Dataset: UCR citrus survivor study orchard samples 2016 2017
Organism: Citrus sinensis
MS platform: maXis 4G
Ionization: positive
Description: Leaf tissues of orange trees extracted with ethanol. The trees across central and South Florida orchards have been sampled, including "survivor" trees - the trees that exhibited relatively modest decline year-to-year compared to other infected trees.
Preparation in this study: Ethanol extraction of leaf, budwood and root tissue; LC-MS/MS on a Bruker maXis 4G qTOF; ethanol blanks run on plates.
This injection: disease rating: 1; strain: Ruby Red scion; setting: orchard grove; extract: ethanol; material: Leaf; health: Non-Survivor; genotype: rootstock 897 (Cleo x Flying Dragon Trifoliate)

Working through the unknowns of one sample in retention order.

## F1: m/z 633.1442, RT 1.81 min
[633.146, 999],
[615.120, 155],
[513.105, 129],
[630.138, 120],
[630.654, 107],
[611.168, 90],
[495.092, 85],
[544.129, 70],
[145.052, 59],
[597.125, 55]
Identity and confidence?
Ion formula C27H30NaO16+; adduct and structure open.

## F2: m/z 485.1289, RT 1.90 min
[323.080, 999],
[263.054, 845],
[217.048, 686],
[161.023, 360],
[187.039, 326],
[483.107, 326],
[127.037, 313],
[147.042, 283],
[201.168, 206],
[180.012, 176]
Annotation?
Tentative composition C21H25O13+. This scan alone may not settle the call.

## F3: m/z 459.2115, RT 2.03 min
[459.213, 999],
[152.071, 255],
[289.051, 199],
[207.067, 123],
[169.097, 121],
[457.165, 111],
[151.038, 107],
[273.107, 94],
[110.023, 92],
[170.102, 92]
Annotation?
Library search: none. No confident formula. Low-mass fragments fit 152.071 C8H10NO2+.

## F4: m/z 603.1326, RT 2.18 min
[603.133, 999] (C26H28NaO15+ precursor),
[471.089, 451] (C21H20NaO11+ loss of C5H8O4),
[472.102, 112],
[453.077, 109],
[600.640, 70],
[454.079, 63],
[349.034, 62] (C17H10NaO7+),
[307.043, 54] (C12H12NaO8+),
[177.056, 53] (C10H9O3+),
[405.102, 53]
What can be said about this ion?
Likely 2''-O-beta-D-Xylopyranosylorientin, O=c1cc(-c2ccc(O)c(O)c2)oc2c(C3OC(CO)C(O)C(O)C3OC3OCC(O)C(O)C3O)c(O)cc(O)c12 or a close isomer (C26H28O15, [M+Na]+). Confidence 0.73.

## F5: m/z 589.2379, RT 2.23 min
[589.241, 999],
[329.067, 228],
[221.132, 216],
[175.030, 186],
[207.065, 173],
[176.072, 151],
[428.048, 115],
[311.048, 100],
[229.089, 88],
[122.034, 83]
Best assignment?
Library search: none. No confident formula.

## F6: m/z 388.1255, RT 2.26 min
[182.081, 999] (C9H12NO3+),
[248.092, 944] (C13H14NO4+ loss of C3H8O6),
[152.072, 505],
[206.079, 472],
[177.058, 373] (C13H7N+•),
[127.040, 304] (C6H7O3+),
[189.041, 304] (C7H9O6+ loss of C9H13NO4),
[189.126, 282],
[334.085, 263],
[207.083, 234]
Best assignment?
Tentative composition C16H22NO10+. This scan alone may not settle the call. Confidence 0.66.

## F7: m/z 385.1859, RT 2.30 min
[223.134, 999] (C13H19O3+ loss of C6H10O5),
[385.188, 428] (C19H29O8+ precursor),
[137.097, 271] (C9H13O+),
[137.064, 143],
[224.138, 134],
[207.067, 128] (C11H11O4+ loss of C8H18O4),
[85.029, 120] (C4H5O2+),
[163.081, 100],
[226.149, 97],
[159.123, 94]
Identity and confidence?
Tentative composition C19H29O8+. Confidence 0.64.

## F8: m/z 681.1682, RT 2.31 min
[681.170, 999] (C30H33O18+ precursor),
[663.157, 260] (C30H31O17+ loss of H2O),
[355.084, 190] (C19H15O7+),
[421.093, 186] (C23H17O8+),
[147.116, 168],
[664.156, 164],
[403.084, 162],
[337.068, 158],
[379.082, 154] (C21H15O7+),
[645.131, 142]
Best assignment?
Tentative composition C30H33O18+. Confidence 0.85.
Possible structures for C30H32O18 [M+H]+ (probability): 0.09 O=C(O)CC(=O)OC1C(CO)OC(c2c(O)c(C3OC(CO)C(O)C(O)C3O)c3oc(-c4ccc(O)cc4)cc(=O)c3c2O)C(O)C1O; 0.04 O=C(O)CC(=O)OCC1OC(c2c(O)cc(O)c3c(=O)cc(-c4ccc(O)cc4)oc23)C(OC2OC(CO)C(O)C(O)C2O)C(O)C1O; 0.87 none of these

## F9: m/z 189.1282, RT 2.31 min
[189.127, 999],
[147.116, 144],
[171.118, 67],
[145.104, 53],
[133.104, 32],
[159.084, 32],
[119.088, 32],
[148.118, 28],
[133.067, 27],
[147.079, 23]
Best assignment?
Ion formula C13H17O+; adduct and structure open.

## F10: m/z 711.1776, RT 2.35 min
[711.182, 999] (C31H35O19+ precursor),
[409.091, 364] (C22H17O8+),
[693.165, 361] (C31H33O18+ loss of H2O),
[385.090, 245],
[355.077, 243],
[367.087, 200] (C13H19O12+),
[487.144, 185],
[591.130, 164],
[694.175, 145] (C31H34O18+•),
[573.109, 131] (C23H25O17+ loss of C8H10O2)
Which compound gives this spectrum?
Tentative composition C31H35O19+. Confidence 0.88.

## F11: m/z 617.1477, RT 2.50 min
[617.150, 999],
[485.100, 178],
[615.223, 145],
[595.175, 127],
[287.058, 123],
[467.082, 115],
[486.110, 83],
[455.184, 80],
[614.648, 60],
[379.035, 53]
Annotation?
Ion formula C27H30NaO15+; adduct and structure open. This scan alone may not settle the call.

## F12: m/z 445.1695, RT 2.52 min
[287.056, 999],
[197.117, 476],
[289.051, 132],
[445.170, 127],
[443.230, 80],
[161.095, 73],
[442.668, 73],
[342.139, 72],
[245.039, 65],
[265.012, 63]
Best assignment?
Tentative composition C20H29O11+. This scan alone may not settle the call. Some main peaks are unassigned, so the spectrum may be mixed.

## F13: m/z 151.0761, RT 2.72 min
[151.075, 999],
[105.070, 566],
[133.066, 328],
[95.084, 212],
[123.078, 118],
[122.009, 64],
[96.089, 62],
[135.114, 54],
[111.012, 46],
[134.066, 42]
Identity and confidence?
Ion formula C9H11O2+; adduct and structure open. This scan alone may not settle the call.

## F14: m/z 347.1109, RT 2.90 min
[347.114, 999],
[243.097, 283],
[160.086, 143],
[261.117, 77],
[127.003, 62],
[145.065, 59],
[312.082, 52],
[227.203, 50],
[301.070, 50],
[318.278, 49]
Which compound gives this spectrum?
Tentative composition C16H20NaO7+. This ion alone may not settle the call.

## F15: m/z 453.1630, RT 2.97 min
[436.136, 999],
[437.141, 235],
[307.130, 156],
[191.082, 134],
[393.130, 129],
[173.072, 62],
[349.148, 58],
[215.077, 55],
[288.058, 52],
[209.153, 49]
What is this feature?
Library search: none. No confident formula. Neutral losses: NH3 to 436.136.
